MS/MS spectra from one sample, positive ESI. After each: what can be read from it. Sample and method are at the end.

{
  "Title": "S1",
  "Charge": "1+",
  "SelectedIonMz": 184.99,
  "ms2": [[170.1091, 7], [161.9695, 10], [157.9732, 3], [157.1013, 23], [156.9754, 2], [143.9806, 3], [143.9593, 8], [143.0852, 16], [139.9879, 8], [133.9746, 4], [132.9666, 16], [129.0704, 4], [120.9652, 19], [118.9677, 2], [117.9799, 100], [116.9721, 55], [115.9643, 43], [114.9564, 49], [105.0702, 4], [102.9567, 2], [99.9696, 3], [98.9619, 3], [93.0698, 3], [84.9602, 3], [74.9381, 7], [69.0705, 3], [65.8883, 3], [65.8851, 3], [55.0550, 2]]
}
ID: Reads as inorganic or metal-containing ion. Eluted at 6.1 min.

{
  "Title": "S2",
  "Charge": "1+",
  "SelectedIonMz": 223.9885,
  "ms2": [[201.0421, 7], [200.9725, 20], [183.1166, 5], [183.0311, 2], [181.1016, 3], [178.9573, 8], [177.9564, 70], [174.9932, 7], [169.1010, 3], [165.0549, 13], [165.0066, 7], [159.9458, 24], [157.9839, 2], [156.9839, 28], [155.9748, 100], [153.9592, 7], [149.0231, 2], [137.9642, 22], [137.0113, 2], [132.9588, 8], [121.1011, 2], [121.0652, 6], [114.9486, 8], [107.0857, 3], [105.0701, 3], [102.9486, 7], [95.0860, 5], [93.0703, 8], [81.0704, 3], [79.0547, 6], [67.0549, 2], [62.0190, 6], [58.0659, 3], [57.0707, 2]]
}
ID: Reads as inorganic or metal-containing ion. Eluted at 6.1 min.

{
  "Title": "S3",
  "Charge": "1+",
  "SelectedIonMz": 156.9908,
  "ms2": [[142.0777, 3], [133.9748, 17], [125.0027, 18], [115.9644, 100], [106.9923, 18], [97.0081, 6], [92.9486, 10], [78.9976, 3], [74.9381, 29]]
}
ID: Reads as inorganic or metal-containing ion. This scan alone may not settle the call. Eluted at 6.1 min.

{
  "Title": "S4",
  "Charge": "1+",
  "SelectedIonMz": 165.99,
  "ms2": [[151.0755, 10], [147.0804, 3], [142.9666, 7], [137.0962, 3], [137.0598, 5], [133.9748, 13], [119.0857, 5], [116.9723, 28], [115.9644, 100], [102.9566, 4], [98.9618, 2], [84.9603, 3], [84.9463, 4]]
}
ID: Reads as inorganic or metal-containing ion. Eluted at 6.1 min.

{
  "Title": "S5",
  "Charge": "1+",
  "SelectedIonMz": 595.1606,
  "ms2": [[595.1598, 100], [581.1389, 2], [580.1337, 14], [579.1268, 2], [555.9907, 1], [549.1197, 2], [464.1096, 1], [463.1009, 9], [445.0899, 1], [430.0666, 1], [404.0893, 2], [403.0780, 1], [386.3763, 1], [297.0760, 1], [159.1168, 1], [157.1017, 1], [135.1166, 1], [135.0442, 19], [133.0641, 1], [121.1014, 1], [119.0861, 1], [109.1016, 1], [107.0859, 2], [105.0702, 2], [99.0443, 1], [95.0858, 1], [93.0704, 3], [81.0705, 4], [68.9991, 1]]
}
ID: Fragments with one fitting formula: 159.1168 C12H15+, 135.1166 C10H15+, 119.0861 C9H11+, 109.1016 C8H13+, 107.0859 C8H11+, 105.0702 C8H9+, 99.0443 C5H7O2+, 95.0858 C7H11+, 93.0704 C7H9+, 81.0705 C6H9+. Eluted at 6.1 min.

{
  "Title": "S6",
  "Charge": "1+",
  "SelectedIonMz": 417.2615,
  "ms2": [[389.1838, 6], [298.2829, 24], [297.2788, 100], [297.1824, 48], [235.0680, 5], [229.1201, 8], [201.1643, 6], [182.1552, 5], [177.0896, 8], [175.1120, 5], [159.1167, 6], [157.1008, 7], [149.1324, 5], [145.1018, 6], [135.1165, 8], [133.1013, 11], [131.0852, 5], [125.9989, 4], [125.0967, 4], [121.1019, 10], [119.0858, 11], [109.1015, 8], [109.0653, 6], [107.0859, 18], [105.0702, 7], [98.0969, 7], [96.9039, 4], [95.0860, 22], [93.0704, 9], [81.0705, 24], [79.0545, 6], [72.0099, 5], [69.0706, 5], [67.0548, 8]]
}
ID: Fragments with one fitting formula: 159.1167 C12H15+, 157.1008 C12H13+, 149.1324 C11H17+, 145.1018 C11H13+, 135.1165 C10H15+, 133.1013 C10H13+, 131.0852 C10H11+, 119.0858 C9H11+, 109.1015 C8H13+, 109.0653 C7H9O+, 107.0859 C8H11+, 105.0702 C8H9+, 98.0969 C6H12N+, 95.0860 C7H11+, 93.0704 C7H9+, 81.0705 C6H9+, 79.0545 C6H7+, 69.0706 C5H9+, 67.0548 C5H7+. Eluted at 6.1 min.

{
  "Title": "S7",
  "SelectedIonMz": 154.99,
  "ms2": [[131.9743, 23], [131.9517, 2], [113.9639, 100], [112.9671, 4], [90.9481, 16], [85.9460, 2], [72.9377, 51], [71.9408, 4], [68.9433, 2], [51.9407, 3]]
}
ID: Reads as inorganic or metal-containing ion. Eluted at 6.2 min.

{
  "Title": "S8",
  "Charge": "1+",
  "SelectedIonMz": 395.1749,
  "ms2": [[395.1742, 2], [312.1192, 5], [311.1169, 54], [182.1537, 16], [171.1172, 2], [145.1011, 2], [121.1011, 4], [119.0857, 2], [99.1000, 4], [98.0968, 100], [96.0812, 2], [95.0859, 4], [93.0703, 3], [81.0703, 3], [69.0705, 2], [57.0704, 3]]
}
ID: Fragments with one fitting formula: 98.0968 C6H12N+. Eluted at 6.2 min.

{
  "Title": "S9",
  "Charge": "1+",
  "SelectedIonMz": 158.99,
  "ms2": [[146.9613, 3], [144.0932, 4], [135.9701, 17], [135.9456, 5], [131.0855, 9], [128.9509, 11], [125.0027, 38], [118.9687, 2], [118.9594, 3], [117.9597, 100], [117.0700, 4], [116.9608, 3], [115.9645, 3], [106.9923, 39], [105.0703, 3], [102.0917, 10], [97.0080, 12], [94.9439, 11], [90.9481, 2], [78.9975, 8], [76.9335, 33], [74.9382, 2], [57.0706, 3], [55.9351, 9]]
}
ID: Reads as inorganic or metal-containing ion. Eluted at 6.2 min.

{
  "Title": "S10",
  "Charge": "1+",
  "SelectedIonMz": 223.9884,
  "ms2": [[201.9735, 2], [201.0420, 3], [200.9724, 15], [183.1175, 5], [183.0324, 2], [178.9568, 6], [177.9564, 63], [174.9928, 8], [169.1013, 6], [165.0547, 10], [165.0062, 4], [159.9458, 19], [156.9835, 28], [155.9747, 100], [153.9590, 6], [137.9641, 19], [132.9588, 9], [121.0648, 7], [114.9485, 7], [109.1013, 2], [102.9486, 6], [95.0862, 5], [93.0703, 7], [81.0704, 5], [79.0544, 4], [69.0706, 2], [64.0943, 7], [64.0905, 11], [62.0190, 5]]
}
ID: Reads as inorganic or metal-containing ion. Eluted at 6.2 min.

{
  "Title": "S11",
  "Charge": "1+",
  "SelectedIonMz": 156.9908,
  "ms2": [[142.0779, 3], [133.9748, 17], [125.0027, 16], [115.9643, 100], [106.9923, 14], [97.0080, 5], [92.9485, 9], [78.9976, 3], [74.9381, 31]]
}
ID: Reads as inorganic or metal-containing ion. This scan alone may not settle the call. Eluted at 6.2 min.

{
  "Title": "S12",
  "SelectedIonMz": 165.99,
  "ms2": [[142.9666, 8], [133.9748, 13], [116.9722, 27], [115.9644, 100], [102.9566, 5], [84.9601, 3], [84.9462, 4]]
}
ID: Reads as inorganic or metal-containing ion. Eluted at 6.2 min.

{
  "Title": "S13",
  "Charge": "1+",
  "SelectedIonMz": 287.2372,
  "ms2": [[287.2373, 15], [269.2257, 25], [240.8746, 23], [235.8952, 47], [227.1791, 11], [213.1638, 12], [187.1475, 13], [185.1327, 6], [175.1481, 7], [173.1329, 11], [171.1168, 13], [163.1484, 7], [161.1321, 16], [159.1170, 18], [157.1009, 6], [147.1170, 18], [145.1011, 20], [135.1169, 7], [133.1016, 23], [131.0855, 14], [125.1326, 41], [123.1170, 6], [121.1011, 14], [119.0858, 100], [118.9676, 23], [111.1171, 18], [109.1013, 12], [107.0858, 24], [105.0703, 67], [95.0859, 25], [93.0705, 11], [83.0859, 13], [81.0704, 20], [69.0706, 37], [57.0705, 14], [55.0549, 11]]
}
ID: Fragments with one fitting formula: 173.1329 C13H17+, 171.1168 C13H15+, 163.1484 C12H19+, 159.1170 C12H15+, 157.1009 C12H13+, 147.1170 C11H15+, 145.1011 C11H13+, 135.1169 C10H15+, 133.1016 C10H13+, 131.0855 C10H11+, 125.1326 C9H17+, 123.1170 C9H15+, 119.0858 C9H11+, 111.1171 C8H15+, 109.1013 C8H13+, 107.0858 C8H11+, 105.0703 C8H9+, 95.0859 C7H11+, 93.0705 C7H9+, 83.0859 C6H11+, 81.0704 C6H9+, 69.0706 C5H9+, 57.0705 C4H9+, 55.0549 C4H7+. Eluted at 6.2 min.

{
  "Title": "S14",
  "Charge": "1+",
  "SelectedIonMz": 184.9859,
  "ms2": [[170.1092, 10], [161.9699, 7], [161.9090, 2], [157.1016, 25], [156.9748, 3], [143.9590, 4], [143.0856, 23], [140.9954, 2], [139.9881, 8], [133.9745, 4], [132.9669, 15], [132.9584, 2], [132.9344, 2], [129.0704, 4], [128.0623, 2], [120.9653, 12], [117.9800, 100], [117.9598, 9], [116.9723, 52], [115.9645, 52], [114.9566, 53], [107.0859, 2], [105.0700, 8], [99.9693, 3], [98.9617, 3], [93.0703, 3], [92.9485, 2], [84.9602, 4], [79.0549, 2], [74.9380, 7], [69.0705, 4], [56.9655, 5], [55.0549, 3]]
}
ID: Reads as inorganic or metal-containing ion. Eluted at 6.2 min.

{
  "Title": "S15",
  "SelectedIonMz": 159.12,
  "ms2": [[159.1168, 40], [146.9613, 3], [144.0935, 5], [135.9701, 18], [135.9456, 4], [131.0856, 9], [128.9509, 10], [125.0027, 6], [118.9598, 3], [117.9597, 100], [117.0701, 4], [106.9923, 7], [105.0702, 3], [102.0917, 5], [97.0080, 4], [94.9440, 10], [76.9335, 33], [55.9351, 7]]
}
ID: No confident match or formula. Eluted at 6.2 min.

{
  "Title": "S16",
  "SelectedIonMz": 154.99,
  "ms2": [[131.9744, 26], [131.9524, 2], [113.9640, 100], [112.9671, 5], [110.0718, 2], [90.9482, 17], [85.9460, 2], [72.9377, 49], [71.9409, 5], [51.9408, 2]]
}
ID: Reads as inorganic or metal-containing ion. Eluted at 6.2 min.

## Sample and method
Organism or sample type: Euphorbiaceae
Acquired on: Q-Exactive Plus
Preparation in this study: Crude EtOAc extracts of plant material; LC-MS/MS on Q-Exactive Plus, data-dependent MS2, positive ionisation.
Extract: ethyl acetate
Setting: New Caledonia
Material: plant crude extract
Method: Q-Exactive Plus, ddMS2, positive mode
Project: New Caledonian Euphorbiaceae part2
MassIVE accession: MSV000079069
